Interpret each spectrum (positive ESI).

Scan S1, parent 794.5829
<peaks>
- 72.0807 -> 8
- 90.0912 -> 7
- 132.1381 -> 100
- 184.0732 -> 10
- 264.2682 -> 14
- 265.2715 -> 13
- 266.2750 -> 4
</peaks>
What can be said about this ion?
Small ions: 132.1381 C7H18NO+, 90.0912 C4H12NO+, 72.0807 C4H10N+. Collision energy 27.5.

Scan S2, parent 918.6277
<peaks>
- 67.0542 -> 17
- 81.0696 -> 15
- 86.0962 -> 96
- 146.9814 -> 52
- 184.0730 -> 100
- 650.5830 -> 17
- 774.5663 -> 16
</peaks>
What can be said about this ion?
Small ions: 86.0962 C5H12N+, 81.0696 C6H9+, 67.0542 C5H7+. Collision energy 27.5.

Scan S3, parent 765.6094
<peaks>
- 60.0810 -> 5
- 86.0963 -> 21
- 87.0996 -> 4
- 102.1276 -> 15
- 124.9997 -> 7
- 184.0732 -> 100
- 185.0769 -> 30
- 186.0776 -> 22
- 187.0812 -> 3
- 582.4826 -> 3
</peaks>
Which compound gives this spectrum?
Small ions: 102.1276 C6H16N+, 86.0963 C5H12N+. Collision energy 27.5.

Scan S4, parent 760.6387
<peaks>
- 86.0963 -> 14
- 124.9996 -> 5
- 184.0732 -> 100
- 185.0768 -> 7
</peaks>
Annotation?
Lipid SM 38:1;O2 (C43H87N2O6P, [M+H]+); chains and positions are not fixed. The selected precursor is its M+1 isotope peak. Collision energy 27.5.

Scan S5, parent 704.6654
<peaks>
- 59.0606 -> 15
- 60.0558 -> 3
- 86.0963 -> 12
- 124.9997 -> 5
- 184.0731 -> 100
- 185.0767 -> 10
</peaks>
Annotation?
Small ions: 86.0963 C5H12N+, 59.0606 C2H7N2+. Formula candidates: C47H87NNaO+ (63% of fragment height). Collision energy 27.5.

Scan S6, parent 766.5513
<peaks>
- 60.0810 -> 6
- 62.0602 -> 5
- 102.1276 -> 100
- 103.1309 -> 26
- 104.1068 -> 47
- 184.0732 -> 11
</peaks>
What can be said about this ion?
Small ions: 104.1068 C5H14NO+, 102.1276 C6H16N+, 62.0602 C2H8NO+, 60.0810 C3H10N+. Often a marker: 104.1068 (choline); isomers are possible. Collision energy 27.5.

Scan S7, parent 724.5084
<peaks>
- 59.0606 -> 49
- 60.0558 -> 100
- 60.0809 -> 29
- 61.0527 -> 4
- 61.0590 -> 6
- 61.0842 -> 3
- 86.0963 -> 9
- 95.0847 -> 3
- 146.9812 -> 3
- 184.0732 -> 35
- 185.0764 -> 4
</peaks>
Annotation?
Small ions: 86.0963 C5H12N+, 60.0809 C3H10N+, 59.0606 C2H7N2+. Collision energy 27.5.

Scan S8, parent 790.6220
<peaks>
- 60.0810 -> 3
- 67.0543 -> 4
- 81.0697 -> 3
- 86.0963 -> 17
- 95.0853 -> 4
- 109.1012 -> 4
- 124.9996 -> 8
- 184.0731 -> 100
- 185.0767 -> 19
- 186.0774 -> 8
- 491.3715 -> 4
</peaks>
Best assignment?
Likely the lipid PC 36:1 (C44H86NO8P, [M+H]+). The selected precursor is its M+2 isotope peak. Collision energy 27.5.

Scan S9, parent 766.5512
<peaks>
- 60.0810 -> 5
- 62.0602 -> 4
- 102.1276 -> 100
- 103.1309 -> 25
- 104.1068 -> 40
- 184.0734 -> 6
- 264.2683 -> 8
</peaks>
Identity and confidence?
Small ions: 104.1068 C5H14NO+, 102.1276 C6H16N+, 60.0810 C3H10N+. Often a marker: 104.1068 (choline); isomers are possible. Collision energy 27.5.

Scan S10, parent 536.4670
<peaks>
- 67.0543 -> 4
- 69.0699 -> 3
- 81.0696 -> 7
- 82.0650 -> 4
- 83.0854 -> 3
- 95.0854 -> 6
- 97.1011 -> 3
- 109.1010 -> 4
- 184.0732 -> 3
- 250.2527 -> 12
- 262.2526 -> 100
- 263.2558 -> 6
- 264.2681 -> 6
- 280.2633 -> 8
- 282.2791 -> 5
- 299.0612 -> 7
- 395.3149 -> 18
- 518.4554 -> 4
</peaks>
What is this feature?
Likely the lipid Cer 33:3;O3 (C33H61NO4, [M+H]+). Collision energy 27.5.
Annotated peaks: 67.0543: C5H7+; 81.0696: C6H9+; 95.0854: C7H11+; 250.2527: C17H32N+; 262.2526: C18H32N+; 264.2681: C18H34N+; 280.2633: C18H34NO+; 282.2791: C18H36NO+; 395.3149: C24H43O4+ (C9H19N lost); 518.4554: C33H60NO3+ (H2O lost)

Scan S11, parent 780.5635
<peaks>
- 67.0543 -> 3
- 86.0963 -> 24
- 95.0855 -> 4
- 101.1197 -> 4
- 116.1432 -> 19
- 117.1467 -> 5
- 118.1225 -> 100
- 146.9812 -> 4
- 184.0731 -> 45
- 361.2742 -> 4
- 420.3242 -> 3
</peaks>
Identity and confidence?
Small ions: 118.1225 C6H16NO+, 116.1432 C7H18N+, 86.0963 C5H12N+. Collision energy 27.5.

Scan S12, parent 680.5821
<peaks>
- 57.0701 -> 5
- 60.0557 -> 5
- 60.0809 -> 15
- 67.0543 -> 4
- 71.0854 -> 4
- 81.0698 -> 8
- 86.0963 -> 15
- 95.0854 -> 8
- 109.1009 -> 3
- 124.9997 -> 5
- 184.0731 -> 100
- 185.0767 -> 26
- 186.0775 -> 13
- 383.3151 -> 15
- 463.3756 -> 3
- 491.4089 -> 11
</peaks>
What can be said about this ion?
Small ions: 95.0854 C7H11+, 86.0963 C5H12N+, 81.0698 C6H9+, 60.0809 C3H10N+. Collision energy 27.5.

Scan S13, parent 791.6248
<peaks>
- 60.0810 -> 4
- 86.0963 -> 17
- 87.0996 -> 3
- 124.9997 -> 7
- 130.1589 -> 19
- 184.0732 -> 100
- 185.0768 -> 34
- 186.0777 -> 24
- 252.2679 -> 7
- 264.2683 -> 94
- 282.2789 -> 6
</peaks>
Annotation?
Small ions: 130.1589 C8H20N+, 86.0963 C5H12N+. Collision energy 27.5.

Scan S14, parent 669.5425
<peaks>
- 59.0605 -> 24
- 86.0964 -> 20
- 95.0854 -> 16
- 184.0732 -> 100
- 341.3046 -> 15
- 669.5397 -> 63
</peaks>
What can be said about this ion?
Small ions: 95.0854 C7H11+, 86.0964 C5H12N+, 59.0605 C2H7N2+. Collision energy 27.5.

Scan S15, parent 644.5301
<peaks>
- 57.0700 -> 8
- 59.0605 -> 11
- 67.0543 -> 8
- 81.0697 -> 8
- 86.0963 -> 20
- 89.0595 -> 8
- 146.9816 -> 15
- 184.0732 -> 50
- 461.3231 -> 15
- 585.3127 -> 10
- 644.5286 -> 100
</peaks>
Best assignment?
Small ions: 89.0595 C4H9O2+, 86.0963 C5H12N+, 81.0697 C6H9+, 67.0543 C5H7+, 59.0605 C2H7N2+, 57.0700 C4H9+. Often a marker: 89.0595 (polyethylene glycol unit); isomers are possible. Collision energy 27.5.

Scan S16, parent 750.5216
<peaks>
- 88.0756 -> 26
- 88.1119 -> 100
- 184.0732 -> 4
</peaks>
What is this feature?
Small ions: 88.1119 C5H14N+, 88.0756 C4H10NO+. Formula candidates: C46H73NO5P+ (93% of fragment height). Collision energy 27.5.

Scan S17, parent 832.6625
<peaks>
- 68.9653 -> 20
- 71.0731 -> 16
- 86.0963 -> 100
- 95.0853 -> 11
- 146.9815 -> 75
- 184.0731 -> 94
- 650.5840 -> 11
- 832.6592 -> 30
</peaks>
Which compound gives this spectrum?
Small ions: 95.0853 C7H11+, 86.0963 C5H12N+. Collision energy 27.5.

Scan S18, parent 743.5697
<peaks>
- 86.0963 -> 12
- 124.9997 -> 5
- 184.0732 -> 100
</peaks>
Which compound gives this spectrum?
Formula candidates: C41H80N2O7P+ (100% of fragment height). The first would be C41H79N2O7P as [M+H]+. If C41H80N2O7P+: assigned ions: 124.9997 C2H6O4P+, 86.0963 C5H12N+. Collision energy 27.5.

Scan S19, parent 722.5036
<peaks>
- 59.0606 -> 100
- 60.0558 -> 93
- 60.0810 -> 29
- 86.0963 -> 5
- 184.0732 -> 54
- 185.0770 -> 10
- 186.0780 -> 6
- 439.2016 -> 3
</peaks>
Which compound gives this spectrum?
Small ions: 86.0963 C5H12N+, 60.0810 C3H10N+, 59.0606 C2H7N2+. Collision energy 27.5.

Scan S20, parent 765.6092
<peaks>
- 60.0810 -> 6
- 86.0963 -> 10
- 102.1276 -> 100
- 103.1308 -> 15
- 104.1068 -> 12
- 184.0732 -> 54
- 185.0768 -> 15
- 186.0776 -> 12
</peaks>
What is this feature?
Small ions: 104.1068 C5H14NO+, 102.1276 C6H16N+, 86.0963 C5H12N+, 60.0810 C3H10N+. Collision energy 27.5.

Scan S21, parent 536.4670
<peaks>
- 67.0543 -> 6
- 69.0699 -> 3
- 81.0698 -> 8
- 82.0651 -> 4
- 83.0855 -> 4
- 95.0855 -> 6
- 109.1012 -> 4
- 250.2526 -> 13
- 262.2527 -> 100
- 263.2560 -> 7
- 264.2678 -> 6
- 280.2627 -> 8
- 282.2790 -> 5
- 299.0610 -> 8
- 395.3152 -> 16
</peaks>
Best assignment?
Likely the lipid Cer 33:3;O3 (C33H61NO4, [M+H]+). Collision energy 27.5.
Annotated peaks: 67.0543: C5H7+; 81.0698: C6H9+; 82.0651: C5H8N+; 95.0855: C7H11+; 109.1012: C8H13+; 250.2526: C17H32N+; 262.2527: C18H32N+; 264.2678: C18H34N+; 280.2627: C18H34NO+; 282.2790: C18H36NO+; 395.3152: C24H43O4+ (C9H19N lost)

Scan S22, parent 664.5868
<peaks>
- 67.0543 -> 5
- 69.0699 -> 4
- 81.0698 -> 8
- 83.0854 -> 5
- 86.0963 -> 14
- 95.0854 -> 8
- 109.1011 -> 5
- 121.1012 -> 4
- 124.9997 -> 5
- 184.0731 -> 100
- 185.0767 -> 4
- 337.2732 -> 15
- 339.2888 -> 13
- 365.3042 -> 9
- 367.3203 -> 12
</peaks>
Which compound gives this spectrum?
Small ions: 95.0854 C7H11+, 86.0963 C5H12N+, 81.0698 C6H9+, 67.0543 C5H7+. Collision energy 27.5.
